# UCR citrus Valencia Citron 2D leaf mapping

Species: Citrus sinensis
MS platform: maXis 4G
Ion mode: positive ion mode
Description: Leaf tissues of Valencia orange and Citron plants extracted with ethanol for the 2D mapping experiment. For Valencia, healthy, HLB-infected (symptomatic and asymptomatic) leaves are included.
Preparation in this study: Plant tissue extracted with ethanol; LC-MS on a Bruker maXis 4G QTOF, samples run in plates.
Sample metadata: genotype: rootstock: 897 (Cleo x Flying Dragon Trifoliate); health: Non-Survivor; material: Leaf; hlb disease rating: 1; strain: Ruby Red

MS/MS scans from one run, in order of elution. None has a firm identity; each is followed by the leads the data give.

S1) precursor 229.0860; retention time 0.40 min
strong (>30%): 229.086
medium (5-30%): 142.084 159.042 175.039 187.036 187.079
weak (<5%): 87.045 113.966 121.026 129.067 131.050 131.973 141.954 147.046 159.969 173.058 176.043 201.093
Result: Composition C14H13O3+; not identified further.

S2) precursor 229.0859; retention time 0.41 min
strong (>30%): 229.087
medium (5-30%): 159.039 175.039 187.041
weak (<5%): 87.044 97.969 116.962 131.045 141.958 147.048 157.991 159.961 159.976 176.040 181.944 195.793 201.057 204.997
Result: Composition C14H13O3+; not identified further.

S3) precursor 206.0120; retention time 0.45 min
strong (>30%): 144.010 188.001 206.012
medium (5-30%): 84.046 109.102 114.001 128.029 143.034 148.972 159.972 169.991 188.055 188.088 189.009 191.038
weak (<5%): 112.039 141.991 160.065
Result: Ion formula probably C6H8NO5S+. This spectrum alone may not be enough to confirm it.

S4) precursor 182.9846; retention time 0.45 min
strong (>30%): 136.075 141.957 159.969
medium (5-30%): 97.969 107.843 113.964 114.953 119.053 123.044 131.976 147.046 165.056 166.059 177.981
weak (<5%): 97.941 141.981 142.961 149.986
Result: Reads as inorganic or metal-containing ion. Confidence 0.80.

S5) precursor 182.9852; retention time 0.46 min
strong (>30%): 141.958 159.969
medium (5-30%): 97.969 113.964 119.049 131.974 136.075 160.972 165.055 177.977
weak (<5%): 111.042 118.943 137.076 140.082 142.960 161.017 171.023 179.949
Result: Reads as inorganic or metal-containing ion. Confidence 0.80.

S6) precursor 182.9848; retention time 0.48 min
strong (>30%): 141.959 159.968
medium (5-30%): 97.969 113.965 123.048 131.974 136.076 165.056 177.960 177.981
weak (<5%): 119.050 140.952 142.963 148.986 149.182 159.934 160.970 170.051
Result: Reads as inorganic or metal-containing ion. Confidence 0.80.

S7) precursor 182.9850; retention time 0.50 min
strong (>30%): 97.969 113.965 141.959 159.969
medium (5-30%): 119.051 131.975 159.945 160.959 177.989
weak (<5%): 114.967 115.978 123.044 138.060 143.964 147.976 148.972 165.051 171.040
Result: Reads as inorganic or metal-containing ion. Confidence 0.80.

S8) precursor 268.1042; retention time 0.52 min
strong (>30%): 136.060 [C4H10NO4+] 268.103 [C10H14N5O4+ precursor]
medium (5-30%): 84.954 85.020 95.083 116.071 [C5H10NO2+] 127.038 [C6H7O3+] 142.964 145.048 [C6H9O4+] 152.048 163.034 163.063 169.035 [C5H5N4O3+ loss of C5H9NO] 206.055 209.049 249.073 252.103 253.212
Result: C10H14N5O4+; most likely C10H13N5O4 as [M+H]+. No structure assigned. A better scan would help confirm this. Confidence 0.88.
Structure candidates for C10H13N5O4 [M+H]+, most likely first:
- Adenosine, Nc1ncnc2c1ncn2C1OC(CO)C(O)C1O: 0.23
- 2-(6-aminopurin-9-yl)-5-(hydroxymethyl)oxolane-2,3-diol, Nc1ncnc2c1ncn2C1(O)OC(CO)CC1O: 0.05
- 4-(6-aminopurin-9-yl)-2-(hydroxymethyl)oxolane-3,4-diol, Nc1ncnc2c1ncn2C1(O)COC(CO)C1O: 0.03
- something else: 0.69

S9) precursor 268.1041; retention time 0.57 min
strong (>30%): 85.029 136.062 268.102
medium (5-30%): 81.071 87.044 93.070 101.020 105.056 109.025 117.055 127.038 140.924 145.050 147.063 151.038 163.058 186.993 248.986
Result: Losses from the precursor: C5H8O4 to 136.062. By mass alone: 145.050 C6H9O4+, 136.062 C5H6N5+, 93.070 C7H9+, 87.044 C4H7O2+.

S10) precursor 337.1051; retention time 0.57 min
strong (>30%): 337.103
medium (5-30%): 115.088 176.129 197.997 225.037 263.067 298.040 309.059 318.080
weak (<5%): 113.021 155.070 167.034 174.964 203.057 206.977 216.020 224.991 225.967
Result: Ion formula probably C16H21N2O2S2+. A better scan would help confirm this.

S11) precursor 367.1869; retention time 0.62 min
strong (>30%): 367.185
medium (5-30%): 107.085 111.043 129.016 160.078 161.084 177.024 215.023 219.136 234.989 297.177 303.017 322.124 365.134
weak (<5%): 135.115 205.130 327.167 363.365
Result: Composition C18H27N2O6+; not identified further. A better scan would help confirm this.

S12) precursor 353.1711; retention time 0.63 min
strong (>30%): 160.075 [C10H10NO+] 353.171 [C17H25N2O6+ precursor]
medium (5-30%): 148.080 161.082 191.117 [C11H15N2O+] 310.130 322.125 323.138
weak (<5%): 124.991 127.036 132.082 148.133 [C7H18NO2+] 160.053 184.069 215.197 267.063 311.136 323.063
Result: C17H25N2O6+; most likely C17H24N2O6 as [M+H]+. No structure assigned. A better scan would help confirm this. Confidence 0.72.
Structure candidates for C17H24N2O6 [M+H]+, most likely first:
- CNCCc1c[nH]c2ccc(OC3OC(CO)C(O)C(O)C3O)cc12: 0.14
- something else: 0.86

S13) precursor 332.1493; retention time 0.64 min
strong (>30%): 149.059 [C9H9O2+]
medium (5-30%): 105.039 121.028 [C7H5O2+] 150.066 201.968
weak (<5%): 85.029 123.045 131.027 137.057 138.034 152.069 171.028 172.100 228.891 229.089 233.029 305.157 330.232
Result: C18H22NO5+; most likely C18H18O5 as [M+NH4]+. No structure assigned. A better scan would help confirm this. Confidence 0.71.
Structure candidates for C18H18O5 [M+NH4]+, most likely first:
- Diethylene glycol dibenzoate, O=C(OCCOCCOC(=O)c1ccccc1)c1ccccc1: 0.32
- something else: 0.68

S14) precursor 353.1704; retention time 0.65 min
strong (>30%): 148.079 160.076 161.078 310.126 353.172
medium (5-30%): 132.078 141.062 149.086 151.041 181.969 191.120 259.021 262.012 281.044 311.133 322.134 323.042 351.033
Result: Composition C17H25N2O6+; not identified further. A better scan would help confirm this.

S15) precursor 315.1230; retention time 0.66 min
strong (>30%): 149.060 [C9H9O2+]
medium (5-30%): 99.081 121.026 144.956 145.052 150.060 197.079 210.187 240.022 269.196 271.998 296.234 308.880 313.195 313.248
weak (<5%): 230.904
Result: Ion formula probably C18H19O5+. A better scan would help confirm this. Confidence 0.84.
Structure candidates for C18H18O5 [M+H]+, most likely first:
- Diethylene glycol dibenzoate, O=C(OCCOCCOC(=O)c1ccccc1)c1ccccc1: 0.15
- something else: 0.85

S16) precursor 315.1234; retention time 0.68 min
strong (>30%): 149.060 [C9H9O2+]
medium (5-30%): 121.028 [C7H5O2+] 124.089 134.991 135.065 [C5H11O4+] 148.820 150.059 163.060 [C6H11O5+] 236.957 238.105 246.990 263.238 266.086 271.847 272.994 295.069 298.954 305.956
Result: Ion formula probably C18H19O5+. A better scan would help confirm this. Confidence 0.83.
Structure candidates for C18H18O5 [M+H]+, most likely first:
- Diethylene glycol dibenzoate, O=C(OCCOCCOC(=O)c1ccccc1)c1ccccc1: 0.15
- something else: 0.85

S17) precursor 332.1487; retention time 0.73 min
strong (>30%): 121.030 149.060 [C9H9O2+]
medium (5-30%): 82.973 122.059 129.993 150.063 153.057 180.992 211.979 233.024 234.943 261.051 262.053 285.018 287.959 288.052 307.983 315.123
Result: C18H22NO5+; most likely C18H18O5 as [M+NH4]+. No structure assigned. A better scan would help confirm this. Confidence 0.71.
Structure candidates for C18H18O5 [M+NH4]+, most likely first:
- Diethylene glycol dibenzoate, O=C(OCCOCCOC(=O)c1ccccc1)c1ccccc1: 0.32
- something else: 0.68

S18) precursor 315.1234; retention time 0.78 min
strong (>30%): 135.063 149.060 [C9H9O2+]
medium (5-30%): 105.034 [C7H5O+] 106.033 111.025 121.029 [C7H5O2+] 147.047 150.064 190.922 190.957 198.065 204.006 279.132 297.125
weak (<5%): 122.033 150.138 219.068 232.895
Result: Ion formula probably C18H19O5+. A better scan would help confirm this. Confidence 0.83.
Structure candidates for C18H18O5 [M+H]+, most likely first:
- Diethylene glycol dibenzoate, O=C(OCCOCCOC(=O)c1ccccc1)c1ccccc1: 0.15
- something else: 0.85

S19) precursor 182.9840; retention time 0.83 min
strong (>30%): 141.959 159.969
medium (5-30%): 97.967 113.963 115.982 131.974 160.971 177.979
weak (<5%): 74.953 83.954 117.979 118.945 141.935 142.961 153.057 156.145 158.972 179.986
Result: Reads as inorganic or metal-containing ion. Confidence 0.80.

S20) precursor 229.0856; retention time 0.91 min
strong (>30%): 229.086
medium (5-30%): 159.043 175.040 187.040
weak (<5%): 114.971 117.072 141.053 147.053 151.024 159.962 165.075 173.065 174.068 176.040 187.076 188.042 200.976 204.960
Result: Ion formula probably C14H13O3+.

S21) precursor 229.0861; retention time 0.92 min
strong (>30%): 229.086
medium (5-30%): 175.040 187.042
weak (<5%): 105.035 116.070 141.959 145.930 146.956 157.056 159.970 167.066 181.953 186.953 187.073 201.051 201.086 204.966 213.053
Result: Ion formula probably C14H13O3+.

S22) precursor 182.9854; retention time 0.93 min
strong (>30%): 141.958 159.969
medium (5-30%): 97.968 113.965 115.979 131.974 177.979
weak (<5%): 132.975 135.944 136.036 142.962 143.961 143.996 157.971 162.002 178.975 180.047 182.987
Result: Reads as inorganic or metal-containing ion. Confidence 0.80.

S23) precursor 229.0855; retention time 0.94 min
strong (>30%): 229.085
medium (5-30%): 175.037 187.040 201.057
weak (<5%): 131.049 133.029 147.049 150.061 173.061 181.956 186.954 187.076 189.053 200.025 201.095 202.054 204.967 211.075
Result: Ion formula probably C14H13O3+.

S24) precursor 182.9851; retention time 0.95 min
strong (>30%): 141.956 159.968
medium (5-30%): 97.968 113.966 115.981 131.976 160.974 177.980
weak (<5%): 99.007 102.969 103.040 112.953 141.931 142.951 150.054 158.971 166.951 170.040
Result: Reads as inorganic or metal-containing ion. Confidence 0.80.

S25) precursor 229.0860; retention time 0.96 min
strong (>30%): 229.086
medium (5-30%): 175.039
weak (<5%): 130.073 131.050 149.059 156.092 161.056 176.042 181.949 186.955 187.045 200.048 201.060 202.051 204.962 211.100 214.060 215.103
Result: Ion formula probably C14H13O3+.
